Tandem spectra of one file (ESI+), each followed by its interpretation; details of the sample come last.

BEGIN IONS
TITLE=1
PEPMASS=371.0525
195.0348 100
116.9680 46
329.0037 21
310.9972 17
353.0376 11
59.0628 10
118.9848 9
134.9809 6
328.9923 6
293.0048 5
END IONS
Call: Reads as metal adduct ion. Confidence 0.78. RT = 8.7 min

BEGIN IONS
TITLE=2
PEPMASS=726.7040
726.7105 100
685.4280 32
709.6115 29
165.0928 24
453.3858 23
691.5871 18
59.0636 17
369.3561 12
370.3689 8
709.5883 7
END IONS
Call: Best ion formula, uncertain: C49H92NO2+. A better scan would help confirm this. RT = 8.8 min

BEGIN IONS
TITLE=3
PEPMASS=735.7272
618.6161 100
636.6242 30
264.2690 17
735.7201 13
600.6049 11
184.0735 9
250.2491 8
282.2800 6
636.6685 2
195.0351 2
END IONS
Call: Tentative formulas, best first: C47H95N2O3+, score 0.24. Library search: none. RT = 8.8 min

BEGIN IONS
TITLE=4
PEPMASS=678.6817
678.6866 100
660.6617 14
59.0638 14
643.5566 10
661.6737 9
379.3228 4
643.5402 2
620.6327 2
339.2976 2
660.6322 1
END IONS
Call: Reads as inorganic or metal-containing ion. Confidence 0.80. RT = 8.9 min

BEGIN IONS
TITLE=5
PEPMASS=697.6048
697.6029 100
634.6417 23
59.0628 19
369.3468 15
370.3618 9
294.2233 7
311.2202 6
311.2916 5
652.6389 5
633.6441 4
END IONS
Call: Reads as inorganic or metal-containing ion. A better scan would help confirm this. Confidence 0.77. RT = 8.9 min

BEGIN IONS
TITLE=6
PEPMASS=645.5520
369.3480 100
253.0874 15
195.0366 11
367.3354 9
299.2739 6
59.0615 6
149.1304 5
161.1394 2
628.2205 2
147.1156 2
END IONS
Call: Best ion formula, uncertain: C45H73O2+. A better scan would help confirm this. RT = 9.1 min

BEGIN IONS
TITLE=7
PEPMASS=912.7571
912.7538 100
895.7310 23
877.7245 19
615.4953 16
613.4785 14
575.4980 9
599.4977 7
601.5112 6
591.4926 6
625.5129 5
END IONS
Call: Mass differences fit H2O + NH3 to 877.7245. Formula: undetermined. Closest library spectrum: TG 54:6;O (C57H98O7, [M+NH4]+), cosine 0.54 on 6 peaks; too weak to name it. RT = 9.3 min

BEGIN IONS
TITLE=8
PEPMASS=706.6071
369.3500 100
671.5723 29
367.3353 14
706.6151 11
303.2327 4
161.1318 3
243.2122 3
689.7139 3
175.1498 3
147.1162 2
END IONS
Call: Best ion formula, uncertain: C47H80NO3+. A better scan would help confirm this. RT = 9.3 min

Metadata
Source: Homo sapiens
Study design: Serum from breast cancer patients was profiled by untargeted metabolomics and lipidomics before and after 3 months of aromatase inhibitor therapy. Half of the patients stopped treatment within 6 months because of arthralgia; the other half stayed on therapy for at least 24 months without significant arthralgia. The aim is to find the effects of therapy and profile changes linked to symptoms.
Time: baseline
Clinical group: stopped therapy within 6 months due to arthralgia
Method: positive mode
Treatment: before aromatase inhibitor therapy
Material: serum
Study: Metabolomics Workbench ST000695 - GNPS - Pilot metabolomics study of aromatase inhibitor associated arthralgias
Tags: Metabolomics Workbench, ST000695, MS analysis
